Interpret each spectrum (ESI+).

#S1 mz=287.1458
163.0726  100 / 287.1457  72 precursor / 151.0726  30 C7H12NaO2+ / 193.0832  25 / 215.1252  25 C9H20NaO4+ (loss of C3H4O2) / 181.0832  20 C8H14NaO3+ / 165.0883  14 C8H14NaO2+ / 225.1092  11 C10H18NaO4+ (loss of C2H6O2) / 179.0675  11 / 195.0989  11 C9H16NaO3+ (loss of C3H8O3) / 223.0938  10 / 255.1195  3 / 211.0940  3 / 269.1356  2
ID: C12H24NaO6+; most likely C12H24O6 as [M+Na]+. No structure assigned. Another ion of the same compound would help confirm this. It comes off at 4.4 min.

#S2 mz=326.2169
117.0549  100 C5H9O3+ / 291.1230  60 / 157.0860  59 C8H13O3+ / 262.0859  56 / 99.0808  53 C6H11O+ / 133.0861  49 C6H13O3+ / 309.1335  48 / 101.0600  40 C5H9O2+ / 153.0910  39 C9H13O2+ / 75.0447  38 C3H7O2+ / 103.0394  36 C4H7O3+ / 143.0703  35 C7H11O3+ / 103.0757  34 C5H11O2+ / 115.0756  31 C6H11O2+
ID: Tentative composition C14H32NO7+. A better scan would help confirm this. It comes off at 4.3 min.

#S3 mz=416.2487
117.0548  100 C5H9O3+ / 89.0602  33 C4H9O2+ / 133.0859  24 C6H13O3+ / 103.0756  23 C5H11O2+ / 103.0393  22 C4H7O3+ / 161.0806  10 C7H13O4+ / 147.1014  9 C7H15O3+ / 399.2221  8 C17H35O10+ (loss of NH3) / 177.1120  6 C8H17O4+ / 87.0445  5 C4H7O2+ / 131.0702  2 / 147.0650  2 / 416.2534  1 precursor / 235.1173  1
ID: Tentatively COC(=O)COCCOCCOCCOCCOCCOCCOCCO (C17H34O10, [M+NH4]+). Class: Carboxylic acids and derivatives. It comes off at 4.3 min.
Ranked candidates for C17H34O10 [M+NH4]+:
COC(=O)COCCOCCOCCOCCOCCOCCOCCO (0.69)
O=C(O)CCOCCOCCOCCOCCOCCOCCOCCO (0.04)
none of these (0.27)

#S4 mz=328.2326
103.0757  100 C5H11O2+ / 147.1015  63 C7H15O3+ / 89.0602  22 C4H9O2+ / 311.2060  16 C14H31O7+ (loss of NH3) / 133.0860  10 C6H13O3+ / 293.1431  8 / 245.1171  8 / 275.1320  6 / 293.1070  6 / 311.1172  6 / 311.1538  5 / 253.1643  5 C11H25O6+ (loss of C3H9NO) / 247.1334  4 / 87.0445  4
ID: Tentatively COCCOCCOCCOCCOCCOCCOC (C14H30O7, [M+NH4]+). Class: Organooxygen compounds. It comes off at 4.1 min.
Ranked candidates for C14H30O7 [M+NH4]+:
COCCOCCOCCOCCOCCOCCOC (0.56)
none of these (0.44)

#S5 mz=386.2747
89.0602  100 C4H9O2+ / 117.0549  57 C5H9O3+ / 133.0860  48 C6H13O3+ / 147.1016  33 C7H15O3+ / 103.0758  33 C5H11O2+ / 369.2492  16 C17H37O8+ (loss of NH3) / 131.0703  12 C6H11O3+ / 87.0446  10 C4H7O2+ / 101.0601  9 C5H9O2+ / 351.1428  9 / 177.1121  8 C8H17O4+ / 191.1278  8 C9H19O4+ / 311.2057  6 C14H31O7+ (loss of C3H9NO) / 195.1228  5 C8H19O5+
ID: C17H40NO8+; most likely C17H36O8 as [M+NH4]+. No structure assigned. Class: Organooxygen compounds. It comes off at 4.7 min.

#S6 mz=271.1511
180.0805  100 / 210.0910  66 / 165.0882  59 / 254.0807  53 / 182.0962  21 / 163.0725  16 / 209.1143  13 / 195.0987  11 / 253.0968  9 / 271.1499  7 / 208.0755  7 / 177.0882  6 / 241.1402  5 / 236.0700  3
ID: Tentative composition C10H19N6O3+. Another ion of the same compound would help confirm this. Some main peaks are unassigned, so the spectrum may be mixed. It comes off at 4.8 min.

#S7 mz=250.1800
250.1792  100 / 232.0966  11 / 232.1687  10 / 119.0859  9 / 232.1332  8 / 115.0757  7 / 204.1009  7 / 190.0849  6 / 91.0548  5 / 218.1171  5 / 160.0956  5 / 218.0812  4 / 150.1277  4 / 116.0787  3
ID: C15H24NO2+; most likely C15H23NO2 as [M+H]+. No structure assigned. It comes off at 4.7 min.

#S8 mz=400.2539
117.0548  100 C5H9O3+ / 89.0602  45 C4H9O2+ / 103.0393  40 C4H7O3+ / 133.0860  30 C6H13O3+ / 103.0757  12 C5H11O2+ / 131.0704  11 C6H11O3+ / 127.0755  10 C7H11O2+ / 147.1015  8 C7H15O3+ / 87.0446  8 C4H7O2+ / 161.0810  7 C7H13O4+ / 383.2278  7 C17H35O9+ (loss of NH3) / 177.1122  5 C8H17O4+ / 101.0601  5 C5H9O2+ / 191.1275  5 C9H19O4+
ID: C17H38NO9+; most likely C17H34O9 as [M+NH4]+. No structure assigned. Class: Carboxylic acids and derivatives. It comes off at 4.8 min.
Ranked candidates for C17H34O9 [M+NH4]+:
CCOCCOCCOCCOCCOCCOCCOCC(=O)OC (0.39)
CCOC(=O)CCOCCOCCOCCOCCOCCOCCO (0.14)
none of these (0.47)

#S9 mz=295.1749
103.0394  100 C4H7O3+ / 117.0549  91 C5H9O3+ / 101.0601  18 C5H9O2+ / 161.0809  15 C7H13O4+ / 103.0757  15 C5H11O2+ / 115.0756  14 C6H11O2+ / 194.1177  14 / 89.0603  14 C4H9O2+ / 149.0961  12 C10H13O+ / 259.1331  12 / 231.1373  11 / 217.1216  11 / 159.1167  11 C12H15+ / 277.1079  10
ID: C13H27O7+; most likely C13H26O7 as [M+H]+. No structure assigned. It comes off at 4.3 min.

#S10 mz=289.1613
165.0881  100 C5H13N2O4+ / 195.0986  67 C7H11N6O+ (loss of C3H10O3) / 151.0725  59 / 227.1247  4 C8H15N6O2+ (loss of C2H6O2) / 257.1351  2 / 163.0724  2
ID: Tentatively COCN(CO)c1nc(N)nc(N(COC)COC)n1 (C10H20N6O4, [M+H]+). Class: Organooxygen compounds. It comes off at 4.4 min.
Ranked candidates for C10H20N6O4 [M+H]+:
COCN(CO)c1nc(N)nc(N(COC)COC)n1 (0.50)
COCNc1nc(NCOC)nc(N(CO)COC)n1 (0.13)
none of these (0.37)

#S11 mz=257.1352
165.0882  100 C6H9N6+ (loss of C3H8O3) / 151.0726  74 / 163.0726  70 C6H7N6+ (loss of C3H10O3) / 195.0989  27 C7H11N6O+ (loss of C2H6O2) / 225.1094  7 C8H13N6O2+ (loss of CH4O) / 177.0883  4 C7H9N6+ (loss of C2H8O3) / 121.0649  4 / 239.1268  3 / 221.1169  2 / 193.1221  2 / 179.1065  2 / 102.0917  2 / 207.0995  1 / 161.0960  1
ID: Tentative composition C9H17N6O3+. It comes off at 4.6 min.
Ranked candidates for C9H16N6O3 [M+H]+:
COCNc1nc(NCC=O)nc(NCOC)n1 (0.11)
N-[4,6-bis(methoxymethylamino)-1,3,5-triazin-2-yl]acetamide, COCNc1nc(NCOC)nc(NC(C)=O)n1 (0.05)
none of these (0.84)

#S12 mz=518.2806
117.0548  100 C5H9O3+ / 103.0394  54 C4H7O3+ / 161.0808  11 C7H13O4+ / 89.0602  9 C4H9O2+ / 133.0860  7 C6H13O3+ / 87.0446  6 C4H7O2+ / 103.0757  5 C5H11O2+ / 147.0651  5 C6H11O4+ / 131.0704  3 / 235.1174  2 / 147.1015  2 / 177.1122  2 / 249.1331  1 / 191.0912  1
ID: Tentatively COC(=O)COCCOCCOCCOCCOCCOCCOCCOCCOCC(=O)O (C21H40O13, [M+NH4]+). Class: Carboxylic acids and derivatives. It comes off at 4.8 min.
Ranked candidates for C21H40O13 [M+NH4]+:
COC(=O)COCCOCCOCCOCCOCCOCCOCCOCCOCC(=O)O (0.67)
none of these (0.33)

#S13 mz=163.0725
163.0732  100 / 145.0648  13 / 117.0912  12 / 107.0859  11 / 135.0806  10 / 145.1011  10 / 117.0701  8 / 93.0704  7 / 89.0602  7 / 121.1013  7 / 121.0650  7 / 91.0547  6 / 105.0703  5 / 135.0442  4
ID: By mass alone: 121.0650 C8H9O+, 107.0859 C8H11+, 93.0704 C7H9+, 91.0547 C7H7+, 89.0602 C4H9O2+. It comes off at 4.7 min.

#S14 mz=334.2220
334.2239  100 precursor / 114.0916  27 C6H12NO+ / 302.1495  14 / 145.0860  9 C7H13O3+ / 96.0812  8 C6H10N+ / 87.0446  7 C4H7O2+ / 172.1331  3 C9H18NO2+ / 316.1580  3 / 132.1019  3 C6H14NO2+ / 138.1277  2 C9H16N+ / 139.1311  2 / 220.1448  2 / 143.0448  2 / 85.0654  2 C5H9O+
ID: Tentative composition C16H32NO6+. It comes off at 4.6 min.

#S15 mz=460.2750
117.0548  100 C5H9O3+ / 89.0602  35 C4H9O2+ / 133.0859  24 C6H13O3+ / 103.0393  14 C4H7O3+ / 103.0757  12 C5H11O2+ / 161.0807  10 C7H13O4+ / 177.1120  6 C8H17O4+ / 87.0446  5 C4H7O2+ / 443.2484  5 C19H39O11+ (loss of NH3) / 147.1015  5 C7H15O3+ / 131.0703  2 / 147.0652  1
ID: Likely COC(=O)COCCOCCOCCOCCOCCOCCOCCOCCO (C19H38O11, [M+NH4]+). Class: Carboxylic acids and derivatives. It comes off at 4.5 min.
Ranked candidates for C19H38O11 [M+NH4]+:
COC(=O)COCCOCCOCCOCCOCCOCCOCCOCCO (0.74)
O=C(O)CCOCCOCCOCCOCCOCCOCCOCCOCCO (0.05)
none of these (0.21)

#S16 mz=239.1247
163.0726  100 C8H12NaO2+ (loss of C3H8O2) / 177.0883  23 C9H14NaO2+ (loss of C2H6O2) / 239.1245  10 precursor / 221.1158  6 C11H18NaO3+ (loss of H2O) / 175.1117  5 / 179.1061  5 C11H15O2+ (loss of H5NaO2) / 161.0961  4 C11H13O+ (loss of H7NaO3) / 133.1012  4 C10H13+ / 193.1216  4 / 203.1061  3 / 147.1167  2 / 119.0858  2 / 123.0806  2 / 165.0905  2
ID: Tentative composition C11H20NaO4+. The call may need more than this one scan. It comes off at 4.8 min.

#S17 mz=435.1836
435.1814  100 precursor / 377.1782  35 C15H30NaO9+ (loss of C2H2O2) / 363.1988  12 C15H32NaO8+ (loss of C2O3)
ID: Tentatively COC(=O)COCCOCCOCCOCCOCCOCCOCC(=O)O (C17H32O11, [M+Na]+). Class: Carboxylic acids and derivatives. Another ion of the same compound would help confirm this. It comes off at 4.4 min.

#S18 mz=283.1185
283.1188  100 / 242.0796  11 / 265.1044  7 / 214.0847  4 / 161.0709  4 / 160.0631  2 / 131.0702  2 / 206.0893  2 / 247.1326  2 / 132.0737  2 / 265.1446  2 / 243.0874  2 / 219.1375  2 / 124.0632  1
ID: Likely calcium adduct ion: CaC11H24O4Na+. It comes off at 4.6 min.

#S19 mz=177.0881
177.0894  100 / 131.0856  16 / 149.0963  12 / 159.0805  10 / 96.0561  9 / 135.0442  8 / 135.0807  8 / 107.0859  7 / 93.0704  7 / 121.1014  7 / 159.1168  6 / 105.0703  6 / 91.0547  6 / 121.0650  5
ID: Tentative composition C9H14NaO2+. Another ion of the same compound would help confirm this. It comes off at 4.8 min.

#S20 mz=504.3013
117.0548  100 C5H9O3+ / 89.0602  37 C4H9O2+ / 133.0859  26 C6H13O3+ / 161.0808  10 C7H13O4+ / 103.0393  6 C4H7O3+ / 177.1121  6 C8H17O4+ / 87.0446  5 C4H7O2+ / 103.0757  5 C5H11O2+ / 487.2744  3 / 147.1015  2 / 131.0702  2 / 221.1380  1 / 249.1330  1
ID: Likely COC(=O)COCCOCCOCCOCCOCCOCCOCCOCCOCCO (C21H42O12, [M+NH4]+). Class: Carboxylic acids and derivatives. It comes off at 4.7 min.
Ranked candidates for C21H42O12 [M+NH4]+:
COC(=O)COCCOCCOCCOCCOCCOCCOCCOCCOCCO (0.78)
none of these (0.22)

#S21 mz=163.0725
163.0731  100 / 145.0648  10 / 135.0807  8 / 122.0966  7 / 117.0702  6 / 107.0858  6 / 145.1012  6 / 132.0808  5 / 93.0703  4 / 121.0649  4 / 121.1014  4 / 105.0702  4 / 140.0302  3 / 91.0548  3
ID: By mass alone: 121.0649 C8H9O+, 107.0858 C8H11+, 93.0703 C7H9+. It comes off at 4.3 min.

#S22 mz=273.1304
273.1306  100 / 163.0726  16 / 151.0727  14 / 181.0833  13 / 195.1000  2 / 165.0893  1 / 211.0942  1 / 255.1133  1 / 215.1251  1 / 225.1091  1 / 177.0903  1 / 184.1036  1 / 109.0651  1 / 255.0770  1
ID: Unknown. It comes off at 4.2 min.

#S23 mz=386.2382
117.0548  100 C5H9O3+ / 103.0757  44 C5H11O2+ / 147.1015  16 C7H15O3+ / 161.0807  10 C7H13O4+ / 386.2385  6 precursor / 89.0602  4 C4H9O2+ / 133.0859  3 / 369.2112  3 / 249.1327  1
ID: Tentatively COCCOCCOCCOCCOCCOCCOCC(=O)OC (C16H32O9, [M+NH4]+). Class: Carboxylic acids and derivatives. It comes off at 4.8 min.
Ranked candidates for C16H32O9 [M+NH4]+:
COCCOCCOCCOCCOCCOCCOCC(=O)OC (0.68)
COCCOCCOCCOCCOCCOCCOCCC(=O)O (0.03)
none of these (0.29)

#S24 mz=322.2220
322.2238  100 precursor / 102.0918  43 C5H12NO+ / 87.0446  6 C4H7O2+ / 84.0814  5 C5H10N+ / 145.0860  5 C7H13O3+ / 115.0756  4 C6H11O2+ / 304.1599  4 / 160.1333  3 C8H18NO2+ / 290.1317  3 / 275.1092  2 / 116.0792  2 / 304.1236  2 / 260.0856  2 / 244.0930  2
ID: Tentative composition C15H32NO6+. It comes off at 4.2 min.

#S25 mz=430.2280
117.0548  100 C5H9O3+ / 103.0393  47 C4H7O3+ / 161.0807  10 C7H13O4+ / 103.0757  8 C5H11O2+ / 147.0651  5 C6H11O4+ / 89.0602  5 C4H9O2+ / 87.0446  4 C4H7O2+ / 133.0859  4 / 147.1015  3 / 235.1174  2 / 413.2018  2 / 131.0702  2 / 191.0913  2 / 249.1330  1
ID: Likely COC(=O)COCCOCCOCCOCCOCCOCCOCC(=O)O (C17H32O11, [M+NH4]+). Class: Carboxylic acids and derivatives. It comes off at 4.4 min.
Ranked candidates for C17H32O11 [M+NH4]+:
COC(=O)COCCOCCOCCOCCOCCOCCOCC(=O)O (0.74)
none of these (0.26)

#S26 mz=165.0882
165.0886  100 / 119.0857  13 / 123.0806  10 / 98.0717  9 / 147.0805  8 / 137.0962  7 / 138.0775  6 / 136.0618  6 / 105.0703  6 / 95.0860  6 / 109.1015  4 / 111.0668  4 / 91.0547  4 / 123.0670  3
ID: Mass differences fit HCN to 138.0775. By mass alone: 138.0775 C5H8N5+, 136.0618 C5H6N5+, 123.0806 C8H11O+, 123.0670 C5H7N4+, 111.0668 C4H7N4+, 109.1015 C8H13+, 98.0717 C4H8N3+, 95.0860 C7H11+, 91.0547 C7H7+. It comes off at 4.2 min.

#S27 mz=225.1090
163.0726  100 C8H12NaO2+ (loss of C2H6O2) / 165.0889  15 C8H14NaO2+ (loss of C2H4O2) / 207.0919  5 / 179.1063  4 / 123.0806  4 C8H11O+ / 161.0960  4 / 119.0857  4 / 137.0961  4 / 107.0858  3 / 147.0805  3 / 195.0989  3 / 133.1013  3 / 121.1012  2 / 151.0748  2
ID: Tentative composition C10H18NaO4+. The call may need more than this one scan. It comes off at 4.3 min.

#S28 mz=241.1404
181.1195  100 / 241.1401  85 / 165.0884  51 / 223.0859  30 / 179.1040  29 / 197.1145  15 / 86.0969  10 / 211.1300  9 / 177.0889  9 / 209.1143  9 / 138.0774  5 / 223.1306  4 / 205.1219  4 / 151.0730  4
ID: Mass differences fit C2H4O2 to 181.1195. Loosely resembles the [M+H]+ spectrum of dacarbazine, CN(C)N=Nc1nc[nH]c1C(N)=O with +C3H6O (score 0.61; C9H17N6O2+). It comes off at 4.3 min.

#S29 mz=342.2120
117.0548  100 C5H9O3+ / 103.0757  48 C5H11O2+ / 147.1015  14 C7H15O3+ / 161.0808  9 C7H13O4+ / 342.2120  4 precursor / 325.1866  4 / 89.0602  3 / 133.0859  2 / 249.1330  1
ID: Tentatively COCCOCCOCCOCCOCCOCC(=O)OC (C14H28O8, [M+NH4]+). Class: Carboxylic acids and derivatives. It comes off at 4.6 min.
Ranked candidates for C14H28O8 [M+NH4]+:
COCCOCCOCCOCCOCCOCC(=O)OC (0.62)
none of these (0.38)

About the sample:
Source given for the study: environmental samples
Acquired on: Q Exactive
Preparation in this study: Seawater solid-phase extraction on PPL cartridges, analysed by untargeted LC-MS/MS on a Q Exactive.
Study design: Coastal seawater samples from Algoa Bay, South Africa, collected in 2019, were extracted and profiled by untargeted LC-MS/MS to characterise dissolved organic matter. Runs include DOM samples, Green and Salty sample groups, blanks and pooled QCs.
Material: coastal sea water DOM
Extract: PPL solid-phase extraction
Project: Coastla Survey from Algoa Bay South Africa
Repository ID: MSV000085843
